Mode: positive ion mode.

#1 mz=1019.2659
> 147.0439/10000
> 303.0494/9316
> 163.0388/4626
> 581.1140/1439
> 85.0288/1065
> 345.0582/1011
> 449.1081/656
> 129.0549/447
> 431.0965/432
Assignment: C46H51O26+; most likely C46H50O26 as [M+H]+. No structure assigned. Confidence 0.84. Elutes at 4.5 min.
Peak formulas, by exact mass: 581.1140 = C25H25O16+ | 449.1081 = C21H21O11+ | 431.0965 = C21H19O10+ | 303.0494 = C15H11O7+ | 163.0388 = C9H7O3+ | 147.0439 = C9H7O2+ | 129.0549 = C6H9O3+ | 85.0288 = C4H5O2+

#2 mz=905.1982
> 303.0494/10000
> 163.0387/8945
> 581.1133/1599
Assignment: Tentative composition C40H41O24+. Confidence 0.71. Elutes at 4.0 min.
Peak formulas, by exact mass: 581.1133 = C25H25O16+ | 303.0494 = C15H11O7+ | 163.0387 = C9H7O3+

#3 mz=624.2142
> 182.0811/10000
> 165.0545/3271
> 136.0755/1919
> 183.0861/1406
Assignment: Candidate ion formulas, none certain: C25H38NO17+ (score 0.88, explains 92%). The first would be C25H34O17 as [M+NH4]+. Assuming C25H38NO17+: main product ions: 182.0811 C9H12NO3+, 165.0545 C9H9O3+. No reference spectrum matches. Elutes at 2.4 min.

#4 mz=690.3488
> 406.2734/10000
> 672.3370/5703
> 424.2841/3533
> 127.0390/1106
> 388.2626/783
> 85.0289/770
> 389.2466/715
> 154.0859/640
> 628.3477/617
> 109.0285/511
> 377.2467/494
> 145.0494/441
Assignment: Precursor loses H2O to 672.3370. Candidate ion formulas, none certain: C36H52NO12+ (score 0.75, explains 100%); C29H57NO15P+ (score 0.20, explains 100%). The first would be C36H51NO12 as [M+H]+. Assuming C36H52NO12+: fragment formulas: 672.3370 C36H50NO11+, 628.3477 C35H50NO9+, 424.2841 C27H38NO3+, 406.2734 C27H36NO2+, 389.2466 C27H33O2+, 388.2626 C27H34NO+, 377.2467 C26H33O2+, 154.0859 C8H12NO2+, 145.0494 C6H9O4+, 127.0390 C6H7O3+, 109.0285 C6H5O2+, 85.0289 C4H5O2+. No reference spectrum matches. Elutes at 4.5 min.

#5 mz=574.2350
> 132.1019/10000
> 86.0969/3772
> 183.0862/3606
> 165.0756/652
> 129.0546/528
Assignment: Candidate ion formulas, none certain: C22H40NO16+ (score 0.87, explains 100%). Assuming C22H40NO16+: peaks explained: 183.0862 C6H15O6+, 165.0756 C6H13O5+, 129.0546 C6H9O3+. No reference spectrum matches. Elutes at 2.4 min.

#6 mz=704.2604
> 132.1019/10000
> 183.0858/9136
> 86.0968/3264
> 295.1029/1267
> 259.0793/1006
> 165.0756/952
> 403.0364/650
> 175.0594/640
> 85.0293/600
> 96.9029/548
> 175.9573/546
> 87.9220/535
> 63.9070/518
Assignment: Small ions: 86.0968 C5H12N+, 85.0293 C4H5O2+. Commonly read as 86.0968 (leucine or isoleucine immonium), though other structures fit. Candidate ion formulas, none certain: C38H39N3NaO9+ (score 0.17, explains 87%). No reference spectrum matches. Elutes at 2.4 min.

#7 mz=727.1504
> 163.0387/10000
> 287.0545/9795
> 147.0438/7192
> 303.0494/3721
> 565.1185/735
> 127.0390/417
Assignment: C34H31O18+; most likely C34H30O18 as [M+H]+. No structure assigned. Confidence 0.87. Elutes at 4.4 min.
Peak formulas, by exact mass: 565.1185 = C25H25O15+ | 303.0494 = C15H11O7+ | 287.0545 = C15H11O6+ | 163.0387 = C9H7O3+ | 147.0438 = C9H7O2+ | 127.0390 = C6H7O3+

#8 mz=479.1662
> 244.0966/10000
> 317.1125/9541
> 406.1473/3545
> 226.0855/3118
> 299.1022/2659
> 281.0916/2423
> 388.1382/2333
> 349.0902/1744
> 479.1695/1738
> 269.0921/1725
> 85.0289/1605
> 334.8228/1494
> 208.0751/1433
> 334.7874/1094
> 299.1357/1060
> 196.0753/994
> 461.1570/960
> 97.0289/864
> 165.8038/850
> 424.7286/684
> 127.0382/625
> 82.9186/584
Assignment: Precursor loses C6H10O5 to 317.1125, C6H12O6 to 299.1022. Small ions: 97.0289 C5H5O2+, 85.0289 C4H5O2+. Formula: undetermined. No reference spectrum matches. Elutes at 3.6 min.

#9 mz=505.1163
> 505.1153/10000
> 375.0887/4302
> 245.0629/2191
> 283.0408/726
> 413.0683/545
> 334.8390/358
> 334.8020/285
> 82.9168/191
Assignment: C18H26NaO15+; most likely C18H26O15 as [M+Na]+. No structure assigned. Another ion of the same compound would help confirm this. Confidence 0.79. Elutes at 2.4 min.
Peak formulas, by exact mass: 505.1153 = C18H26NaO15+ (precursor) | 413.0683 = C15H18NaO12+ (C3H8O3 lost) | 375.0887 = C13H20NaO11+ | 245.0629 = C8H14NaO7+

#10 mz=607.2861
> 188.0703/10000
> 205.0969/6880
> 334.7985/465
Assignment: Candidate ion formulas, none certain: C30H43N2O11+ (score 0.12, explains 61%). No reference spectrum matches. Elutes at 3.5 min.

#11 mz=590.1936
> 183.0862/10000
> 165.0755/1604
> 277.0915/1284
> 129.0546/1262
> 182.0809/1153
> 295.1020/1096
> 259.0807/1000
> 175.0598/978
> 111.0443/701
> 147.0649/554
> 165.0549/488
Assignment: Candidate ion formulas, none certain: C21H36NO18+ (score 0.83, explains 97%). Assuming C21H36NO18+: peaks explained: 295.1020 C11H19O9+, 277.0915 C11H17O8+, 259.0807 C11H15O7+, 183.0862 C6H15O6+, 182.0809 C9H12NO3+, 175.0598 C7H11O5+, 165.0755 C6H13O5+, 165.0549 C9H9O3+, 147.0649 C6H11O4+, 129.0546 C6H9O3+, 111.0443 C6H7O2+. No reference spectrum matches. Elutes at 2.4 min.

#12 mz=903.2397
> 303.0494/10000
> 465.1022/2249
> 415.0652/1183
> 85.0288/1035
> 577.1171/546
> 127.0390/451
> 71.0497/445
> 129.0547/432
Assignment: C38H47O25+; most likely C38H46O25 as [M+H]+. No structure assigned. Confidence 0.88. Elutes at 2.0 min.
Peak formulas, by exact mass: 577.1171 = C26H25O15+ | 465.1022 = C21H21O12+ | 415.0652 = C20H15O10+ | 303.0494 = C15H11O7+ | 129.0547 = C6H9O3+ | 127.0390 = C6H7O3+ | 85.0288 = C4H5O2+ | 71.0497 = C4H7O+

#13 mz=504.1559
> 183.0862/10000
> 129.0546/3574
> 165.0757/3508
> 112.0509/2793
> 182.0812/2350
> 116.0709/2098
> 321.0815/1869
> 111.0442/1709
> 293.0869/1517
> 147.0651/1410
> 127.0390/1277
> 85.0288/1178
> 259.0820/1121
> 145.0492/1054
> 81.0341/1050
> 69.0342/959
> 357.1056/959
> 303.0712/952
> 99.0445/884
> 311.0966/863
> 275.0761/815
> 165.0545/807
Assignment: Small ions: 116.0709 C5H10NO2+, 111.0442 C6H7O2+, 99.0445 C5H7O2+, 85.0288 C4H5O2+, 81.0341 C5H5O+, 69.0342 C4H5O+. Formula: undetermined. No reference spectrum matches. Elutes at 2.0 min.

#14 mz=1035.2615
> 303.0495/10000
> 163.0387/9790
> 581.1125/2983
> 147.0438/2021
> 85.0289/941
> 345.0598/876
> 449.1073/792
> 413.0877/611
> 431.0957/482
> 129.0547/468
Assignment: C46H51O27+; most likely C46H50O27 as [M+H]+. No structure assigned. Confidence 0.84. Elutes at 4.2 min.
Peak formulas, by exact mass: 581.1125 = C25H25O16+ | 449.1073 = C21H21O11+ | 431.0957 = C21H19O10+ | 413.0877 = C21H17O9+ | 345.0598 = C17H13O8+ | 303.0495 = C15H11O7+ | 163.0387 = C9H7O3+ | 147.0438 = C9H7O2+ | 129.0547 = C6H9O3+ | 85.0289 = C4H5O2+

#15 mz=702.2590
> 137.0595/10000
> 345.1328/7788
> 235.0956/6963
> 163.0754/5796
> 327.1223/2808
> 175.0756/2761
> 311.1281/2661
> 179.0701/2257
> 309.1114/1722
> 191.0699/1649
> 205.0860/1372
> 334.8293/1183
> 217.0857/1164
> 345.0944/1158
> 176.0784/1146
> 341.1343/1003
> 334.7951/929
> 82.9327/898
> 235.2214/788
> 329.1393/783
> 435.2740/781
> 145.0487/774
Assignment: Candidate ion formulas, none certain: C31H44NO17+ (score 0.48, explains 80%). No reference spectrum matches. Elutes at 3.9 min.

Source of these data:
Organism: Euonymus atropurpureus
MS platform: Orbitrap Fusion
Study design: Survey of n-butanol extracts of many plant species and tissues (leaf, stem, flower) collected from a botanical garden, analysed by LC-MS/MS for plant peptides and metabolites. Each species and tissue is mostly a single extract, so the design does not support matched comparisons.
Material: leaf
Setting: botanical garden, adult live plants
Title: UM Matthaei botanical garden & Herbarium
Tags: Plant peptides
